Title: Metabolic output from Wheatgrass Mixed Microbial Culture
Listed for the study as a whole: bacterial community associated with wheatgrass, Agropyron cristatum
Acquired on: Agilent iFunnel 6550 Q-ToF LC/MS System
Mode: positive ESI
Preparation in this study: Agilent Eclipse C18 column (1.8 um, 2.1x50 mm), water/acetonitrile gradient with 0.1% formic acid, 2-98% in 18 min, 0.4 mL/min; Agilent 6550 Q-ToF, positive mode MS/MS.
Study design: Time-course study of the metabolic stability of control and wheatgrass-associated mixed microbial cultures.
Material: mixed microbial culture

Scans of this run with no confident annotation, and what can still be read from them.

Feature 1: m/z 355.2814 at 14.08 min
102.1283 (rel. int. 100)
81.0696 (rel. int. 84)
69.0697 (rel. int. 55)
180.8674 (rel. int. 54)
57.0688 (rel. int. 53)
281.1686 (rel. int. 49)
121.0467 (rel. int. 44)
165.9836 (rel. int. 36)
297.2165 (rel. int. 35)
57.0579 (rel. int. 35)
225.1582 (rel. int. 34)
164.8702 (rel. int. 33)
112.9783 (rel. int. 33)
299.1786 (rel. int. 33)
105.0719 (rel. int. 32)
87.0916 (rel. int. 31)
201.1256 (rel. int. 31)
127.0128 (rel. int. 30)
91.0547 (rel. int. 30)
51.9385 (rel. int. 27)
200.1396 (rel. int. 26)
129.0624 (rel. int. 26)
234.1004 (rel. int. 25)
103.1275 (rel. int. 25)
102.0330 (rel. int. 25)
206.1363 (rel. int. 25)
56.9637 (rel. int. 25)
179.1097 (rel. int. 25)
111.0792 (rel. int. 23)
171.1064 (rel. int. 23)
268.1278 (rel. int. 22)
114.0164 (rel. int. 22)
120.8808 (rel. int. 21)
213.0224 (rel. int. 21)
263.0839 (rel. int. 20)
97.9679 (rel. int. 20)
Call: Fragments with one fitting formula: 87.0916 C4H11N2+, 81.0696 C6H9+, 69.0697 C5H9+. Formula: undetermined. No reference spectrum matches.

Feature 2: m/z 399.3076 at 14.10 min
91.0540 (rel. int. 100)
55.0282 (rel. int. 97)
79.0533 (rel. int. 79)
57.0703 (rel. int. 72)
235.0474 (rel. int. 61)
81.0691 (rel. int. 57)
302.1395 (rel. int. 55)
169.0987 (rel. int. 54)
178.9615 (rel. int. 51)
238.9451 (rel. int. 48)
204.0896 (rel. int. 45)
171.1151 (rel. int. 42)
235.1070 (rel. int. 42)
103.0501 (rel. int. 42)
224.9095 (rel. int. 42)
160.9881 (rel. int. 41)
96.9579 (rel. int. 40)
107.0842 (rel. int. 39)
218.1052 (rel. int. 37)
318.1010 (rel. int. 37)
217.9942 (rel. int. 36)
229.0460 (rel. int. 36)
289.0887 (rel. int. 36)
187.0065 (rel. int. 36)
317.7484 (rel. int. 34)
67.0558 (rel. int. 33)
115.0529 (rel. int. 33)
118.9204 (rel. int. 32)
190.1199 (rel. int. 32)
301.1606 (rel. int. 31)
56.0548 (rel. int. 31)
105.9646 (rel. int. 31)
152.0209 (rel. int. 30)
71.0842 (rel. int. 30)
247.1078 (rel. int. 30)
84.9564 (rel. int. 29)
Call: Fragments with one fitting formula: 103.0501 C3H7N2O2+, 91.0540 C7H7+, 57.0703 C4H9+. Commonly read as 91.0540 (benzyl or tropylium), though other structures fit. Formula: undetermined. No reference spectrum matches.

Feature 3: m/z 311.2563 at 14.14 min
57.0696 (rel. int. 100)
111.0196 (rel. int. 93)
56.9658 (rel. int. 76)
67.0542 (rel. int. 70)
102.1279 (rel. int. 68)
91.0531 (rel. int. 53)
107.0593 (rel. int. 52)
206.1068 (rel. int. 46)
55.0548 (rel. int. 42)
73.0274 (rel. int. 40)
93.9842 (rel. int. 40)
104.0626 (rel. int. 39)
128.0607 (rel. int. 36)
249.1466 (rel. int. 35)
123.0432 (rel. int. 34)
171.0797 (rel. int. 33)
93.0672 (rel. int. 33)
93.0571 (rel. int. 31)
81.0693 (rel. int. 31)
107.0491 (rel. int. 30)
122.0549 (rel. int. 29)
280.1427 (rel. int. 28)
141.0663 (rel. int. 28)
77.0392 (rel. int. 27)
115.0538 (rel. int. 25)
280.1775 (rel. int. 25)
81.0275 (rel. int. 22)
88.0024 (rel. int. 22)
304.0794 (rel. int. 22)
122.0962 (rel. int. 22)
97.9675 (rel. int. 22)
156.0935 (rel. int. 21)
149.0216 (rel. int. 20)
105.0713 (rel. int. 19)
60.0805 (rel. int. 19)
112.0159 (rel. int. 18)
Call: Fragments with one fitting formula: 102.1279 C6H16N+, 67.0542 C5H7+, 57.0696 C4H9+. Formula: undetermined. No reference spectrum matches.

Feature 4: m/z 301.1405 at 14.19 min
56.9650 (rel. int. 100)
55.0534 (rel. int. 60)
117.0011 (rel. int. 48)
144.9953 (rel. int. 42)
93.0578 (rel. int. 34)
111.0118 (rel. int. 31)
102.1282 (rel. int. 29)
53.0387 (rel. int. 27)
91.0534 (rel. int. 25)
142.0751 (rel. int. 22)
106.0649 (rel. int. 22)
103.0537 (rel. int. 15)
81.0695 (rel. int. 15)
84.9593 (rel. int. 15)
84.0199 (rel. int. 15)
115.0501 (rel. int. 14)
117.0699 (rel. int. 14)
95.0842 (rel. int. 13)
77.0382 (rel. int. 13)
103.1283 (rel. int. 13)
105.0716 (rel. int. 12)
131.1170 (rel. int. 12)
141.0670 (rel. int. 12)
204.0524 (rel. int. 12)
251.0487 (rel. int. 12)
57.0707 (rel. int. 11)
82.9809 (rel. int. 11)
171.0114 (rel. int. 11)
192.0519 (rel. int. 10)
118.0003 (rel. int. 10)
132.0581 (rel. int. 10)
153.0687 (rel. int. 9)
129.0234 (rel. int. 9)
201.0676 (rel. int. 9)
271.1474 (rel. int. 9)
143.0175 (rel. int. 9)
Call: Ion formula probably C16H22NaO4+. A better scan would help confirm this. Some main peaks are unassigned, so the spectrum may be mixed.

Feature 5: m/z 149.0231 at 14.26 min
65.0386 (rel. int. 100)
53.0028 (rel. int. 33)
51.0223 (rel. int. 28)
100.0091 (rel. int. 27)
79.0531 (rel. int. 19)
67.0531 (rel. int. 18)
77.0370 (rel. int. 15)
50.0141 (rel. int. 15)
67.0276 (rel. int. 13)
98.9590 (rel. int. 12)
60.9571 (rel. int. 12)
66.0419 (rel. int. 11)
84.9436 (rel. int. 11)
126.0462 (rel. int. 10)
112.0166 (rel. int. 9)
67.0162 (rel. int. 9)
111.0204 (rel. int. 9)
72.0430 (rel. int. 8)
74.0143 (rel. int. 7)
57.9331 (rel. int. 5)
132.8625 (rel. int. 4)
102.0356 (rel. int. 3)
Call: Fragment formulas: 65.0386 C5H5+, 53.0028 C3HO+, 51.0223 C4H3+. Ion formula probably C8H5O3+. Confidence 0.86.

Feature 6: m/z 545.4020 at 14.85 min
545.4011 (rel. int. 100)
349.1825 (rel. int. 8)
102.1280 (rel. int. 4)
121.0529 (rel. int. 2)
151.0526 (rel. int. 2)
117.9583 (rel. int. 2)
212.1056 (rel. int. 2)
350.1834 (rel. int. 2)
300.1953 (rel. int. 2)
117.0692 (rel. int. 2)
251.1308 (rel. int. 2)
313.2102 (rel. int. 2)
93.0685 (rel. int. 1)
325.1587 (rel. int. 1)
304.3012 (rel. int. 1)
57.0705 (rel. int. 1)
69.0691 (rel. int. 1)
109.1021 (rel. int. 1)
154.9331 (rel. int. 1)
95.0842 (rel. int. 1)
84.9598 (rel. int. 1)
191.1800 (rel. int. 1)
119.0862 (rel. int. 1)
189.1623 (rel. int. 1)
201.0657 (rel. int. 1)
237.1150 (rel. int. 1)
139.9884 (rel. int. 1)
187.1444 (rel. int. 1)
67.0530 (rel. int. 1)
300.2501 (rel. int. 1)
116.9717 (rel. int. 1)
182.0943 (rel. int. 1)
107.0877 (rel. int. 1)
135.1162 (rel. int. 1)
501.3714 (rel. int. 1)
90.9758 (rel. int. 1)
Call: Fragments with one fitting formula: 135.1162 C10H15+, 117.0692 C9H9+, 102.1280 C6H16N+. Formula: undetermined. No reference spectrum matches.

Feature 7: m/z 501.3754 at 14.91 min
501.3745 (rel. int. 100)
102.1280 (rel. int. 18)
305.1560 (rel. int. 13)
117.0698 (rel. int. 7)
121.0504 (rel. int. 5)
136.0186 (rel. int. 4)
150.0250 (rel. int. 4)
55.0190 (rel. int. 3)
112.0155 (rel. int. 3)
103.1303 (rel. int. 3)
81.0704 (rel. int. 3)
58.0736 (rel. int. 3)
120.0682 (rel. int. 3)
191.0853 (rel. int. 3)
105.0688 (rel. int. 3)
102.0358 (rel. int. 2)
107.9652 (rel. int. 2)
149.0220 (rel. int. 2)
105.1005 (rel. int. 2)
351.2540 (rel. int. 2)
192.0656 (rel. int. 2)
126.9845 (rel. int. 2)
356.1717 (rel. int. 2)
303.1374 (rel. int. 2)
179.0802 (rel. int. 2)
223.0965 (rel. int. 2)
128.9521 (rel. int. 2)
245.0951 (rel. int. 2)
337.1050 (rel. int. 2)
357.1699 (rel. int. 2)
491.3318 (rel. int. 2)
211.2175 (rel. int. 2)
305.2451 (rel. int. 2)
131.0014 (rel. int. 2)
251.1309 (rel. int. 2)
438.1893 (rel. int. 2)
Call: Fragments with one fitting formula: 121.0504 C5H5N4+, 117.0698 C9H9+, 102.1280 C6H16N+. Formula: undetermined. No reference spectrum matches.

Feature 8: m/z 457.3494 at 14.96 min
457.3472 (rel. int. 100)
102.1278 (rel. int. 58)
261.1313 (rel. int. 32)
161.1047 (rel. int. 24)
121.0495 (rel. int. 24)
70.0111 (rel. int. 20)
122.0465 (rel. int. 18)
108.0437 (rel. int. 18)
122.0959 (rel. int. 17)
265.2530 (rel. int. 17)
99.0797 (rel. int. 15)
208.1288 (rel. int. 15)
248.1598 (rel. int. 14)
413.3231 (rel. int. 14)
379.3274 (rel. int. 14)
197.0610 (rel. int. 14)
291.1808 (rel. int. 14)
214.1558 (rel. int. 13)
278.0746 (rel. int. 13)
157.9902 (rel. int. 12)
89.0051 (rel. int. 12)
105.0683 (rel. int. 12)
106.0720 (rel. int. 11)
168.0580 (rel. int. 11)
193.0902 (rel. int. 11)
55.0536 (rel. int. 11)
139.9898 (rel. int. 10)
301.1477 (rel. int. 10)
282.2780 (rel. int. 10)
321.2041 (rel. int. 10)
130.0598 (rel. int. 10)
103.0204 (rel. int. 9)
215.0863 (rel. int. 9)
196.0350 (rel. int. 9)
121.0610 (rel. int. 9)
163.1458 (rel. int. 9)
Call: Fragments with one fitting formula: 121.0495 C4H9O4+, 108.0437 C6H6NO+, 102.1278 C6H16N+. Formula: undetermined. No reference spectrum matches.

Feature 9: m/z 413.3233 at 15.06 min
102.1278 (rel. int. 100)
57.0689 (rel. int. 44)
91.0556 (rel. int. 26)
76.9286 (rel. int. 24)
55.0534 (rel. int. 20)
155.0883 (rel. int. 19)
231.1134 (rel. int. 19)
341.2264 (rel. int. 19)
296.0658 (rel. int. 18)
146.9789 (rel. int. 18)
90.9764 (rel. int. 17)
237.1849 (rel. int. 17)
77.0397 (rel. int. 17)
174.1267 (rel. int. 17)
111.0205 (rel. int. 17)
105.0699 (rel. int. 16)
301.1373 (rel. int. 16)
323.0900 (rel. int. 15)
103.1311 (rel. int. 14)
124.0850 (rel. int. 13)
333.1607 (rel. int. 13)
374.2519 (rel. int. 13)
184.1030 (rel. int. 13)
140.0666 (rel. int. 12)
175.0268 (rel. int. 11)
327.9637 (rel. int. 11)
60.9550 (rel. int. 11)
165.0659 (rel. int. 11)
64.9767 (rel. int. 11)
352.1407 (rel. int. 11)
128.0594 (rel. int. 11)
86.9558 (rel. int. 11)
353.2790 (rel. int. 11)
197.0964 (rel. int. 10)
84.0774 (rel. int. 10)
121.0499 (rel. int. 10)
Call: Fragments with one fitting formula: 105.0699 C8H9+, 102.1278 C6H16N+. Formula: undetermined. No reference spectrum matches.

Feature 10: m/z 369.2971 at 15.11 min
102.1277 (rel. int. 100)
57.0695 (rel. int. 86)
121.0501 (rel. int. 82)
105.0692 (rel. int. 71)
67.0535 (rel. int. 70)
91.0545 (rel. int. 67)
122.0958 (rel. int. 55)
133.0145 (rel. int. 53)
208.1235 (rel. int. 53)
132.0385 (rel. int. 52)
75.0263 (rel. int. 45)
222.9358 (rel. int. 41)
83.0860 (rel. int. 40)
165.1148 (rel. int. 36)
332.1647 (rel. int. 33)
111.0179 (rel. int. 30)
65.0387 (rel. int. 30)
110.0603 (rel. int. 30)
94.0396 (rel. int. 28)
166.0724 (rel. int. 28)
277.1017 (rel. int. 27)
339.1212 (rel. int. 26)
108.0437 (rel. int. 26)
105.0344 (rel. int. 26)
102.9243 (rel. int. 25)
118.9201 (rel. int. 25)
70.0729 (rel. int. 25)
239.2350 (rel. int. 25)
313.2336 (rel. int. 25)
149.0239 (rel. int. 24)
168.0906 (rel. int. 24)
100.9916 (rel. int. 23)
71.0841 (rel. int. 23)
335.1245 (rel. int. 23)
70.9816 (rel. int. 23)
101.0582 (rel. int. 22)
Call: Mass differences fit C4H8 to 313.2336. Fragments with one fitting formula: 121.0501 C5H5N4+, 102.1277 C6H16N+, 57.0695 C4H9+. Formula: undetermined. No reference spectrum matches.

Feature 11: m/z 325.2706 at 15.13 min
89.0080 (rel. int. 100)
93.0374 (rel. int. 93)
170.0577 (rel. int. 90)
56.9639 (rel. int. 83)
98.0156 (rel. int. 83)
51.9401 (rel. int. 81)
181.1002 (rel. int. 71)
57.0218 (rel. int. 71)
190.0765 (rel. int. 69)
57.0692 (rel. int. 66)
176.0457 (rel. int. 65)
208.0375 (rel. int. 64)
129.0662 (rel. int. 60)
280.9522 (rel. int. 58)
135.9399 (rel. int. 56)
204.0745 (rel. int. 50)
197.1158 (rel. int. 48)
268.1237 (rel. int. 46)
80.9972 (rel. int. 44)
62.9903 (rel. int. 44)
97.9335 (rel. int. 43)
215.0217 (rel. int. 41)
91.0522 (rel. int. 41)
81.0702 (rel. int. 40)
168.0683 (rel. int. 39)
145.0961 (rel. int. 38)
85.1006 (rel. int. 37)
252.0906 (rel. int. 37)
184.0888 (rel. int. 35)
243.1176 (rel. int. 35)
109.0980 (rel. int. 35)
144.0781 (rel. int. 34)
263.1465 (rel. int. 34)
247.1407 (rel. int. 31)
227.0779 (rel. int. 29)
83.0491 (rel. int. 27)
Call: Fragments with one fitting formula: 85.1006 C6H13+, 83.0491 C5H7O+, 81.0702 C6H9+. Formula: undetermined. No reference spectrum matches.

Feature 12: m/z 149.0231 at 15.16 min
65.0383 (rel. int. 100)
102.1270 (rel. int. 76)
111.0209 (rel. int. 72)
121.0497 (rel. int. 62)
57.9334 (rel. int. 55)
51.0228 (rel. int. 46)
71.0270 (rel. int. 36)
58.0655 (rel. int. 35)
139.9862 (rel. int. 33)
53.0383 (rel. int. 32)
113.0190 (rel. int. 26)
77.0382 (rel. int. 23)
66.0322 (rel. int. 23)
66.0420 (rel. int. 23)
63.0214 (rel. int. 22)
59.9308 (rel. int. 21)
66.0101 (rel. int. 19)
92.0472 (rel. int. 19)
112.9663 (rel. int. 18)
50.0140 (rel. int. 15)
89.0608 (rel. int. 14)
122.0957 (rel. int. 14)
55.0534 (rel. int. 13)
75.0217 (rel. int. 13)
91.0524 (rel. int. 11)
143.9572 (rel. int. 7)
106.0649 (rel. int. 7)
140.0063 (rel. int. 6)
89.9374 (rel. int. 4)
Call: Mass differences fit C2H2O3 to 75.0217. Assigned ions: 77.0382 C6H5+, 65.0383 C5H5+, 51.0228 C4H3+. Ion formula C8H5O3+; adduct and structure open. Some main peaks are unassigned, so the spectrum may be mixed.

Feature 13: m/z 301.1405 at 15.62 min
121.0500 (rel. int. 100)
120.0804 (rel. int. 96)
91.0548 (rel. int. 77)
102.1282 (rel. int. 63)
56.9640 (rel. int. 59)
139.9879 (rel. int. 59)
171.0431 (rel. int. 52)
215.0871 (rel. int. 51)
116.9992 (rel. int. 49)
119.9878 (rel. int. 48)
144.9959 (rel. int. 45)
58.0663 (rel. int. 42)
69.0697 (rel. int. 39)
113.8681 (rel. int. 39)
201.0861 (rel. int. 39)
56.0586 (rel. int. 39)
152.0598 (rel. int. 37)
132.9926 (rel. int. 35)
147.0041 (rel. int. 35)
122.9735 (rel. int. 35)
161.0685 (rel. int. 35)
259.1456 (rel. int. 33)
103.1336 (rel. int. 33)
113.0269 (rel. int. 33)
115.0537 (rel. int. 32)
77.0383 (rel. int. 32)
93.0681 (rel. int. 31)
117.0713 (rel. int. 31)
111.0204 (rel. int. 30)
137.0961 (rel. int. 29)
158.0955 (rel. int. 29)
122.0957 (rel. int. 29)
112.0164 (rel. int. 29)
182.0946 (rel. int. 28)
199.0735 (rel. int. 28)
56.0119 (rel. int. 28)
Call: Fragments with one fitting formula: 120.0804 C8H10N+, 115.0537 C9H7+, 69.0697 C5H9+. Commonly read as 120.0804 (phenylalanine immonium), though other structures fit. Formula: undetermined. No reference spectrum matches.

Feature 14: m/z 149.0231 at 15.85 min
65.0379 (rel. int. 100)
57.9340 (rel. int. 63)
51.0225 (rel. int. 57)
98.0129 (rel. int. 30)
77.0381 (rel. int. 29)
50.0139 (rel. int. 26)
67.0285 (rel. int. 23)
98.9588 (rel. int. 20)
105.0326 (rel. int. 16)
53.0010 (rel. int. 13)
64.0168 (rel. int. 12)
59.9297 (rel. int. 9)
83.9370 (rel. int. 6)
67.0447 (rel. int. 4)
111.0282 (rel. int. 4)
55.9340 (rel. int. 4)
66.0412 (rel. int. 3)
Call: Mass differences fit CO2 to 105.0326. Ion formula C8H5O3+; adduct and structure open. A better scan would help confirm this. Confidence 0.92.

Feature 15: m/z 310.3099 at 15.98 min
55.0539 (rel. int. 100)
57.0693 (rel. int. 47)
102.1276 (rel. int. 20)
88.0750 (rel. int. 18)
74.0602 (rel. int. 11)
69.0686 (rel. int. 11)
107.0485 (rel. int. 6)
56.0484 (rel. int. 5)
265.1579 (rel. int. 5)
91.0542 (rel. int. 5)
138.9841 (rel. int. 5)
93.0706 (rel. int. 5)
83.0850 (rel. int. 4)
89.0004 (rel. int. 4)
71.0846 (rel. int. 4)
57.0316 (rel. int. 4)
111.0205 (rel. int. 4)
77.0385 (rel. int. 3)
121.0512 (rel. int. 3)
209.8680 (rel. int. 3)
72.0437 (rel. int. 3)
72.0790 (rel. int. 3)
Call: Fragments: 57.0693 C4H9+, 55.0539 C4H7+. C20H40NO+; most likely C20H39NO as [M+H]+. No structure assigned. Confidence 0.82.
Structure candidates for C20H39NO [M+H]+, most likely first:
0.21 N-cyclohexyltetradecanamide, CCCCCCCCCCCCCC(=O)NC1CCCCC1
0.79 something else
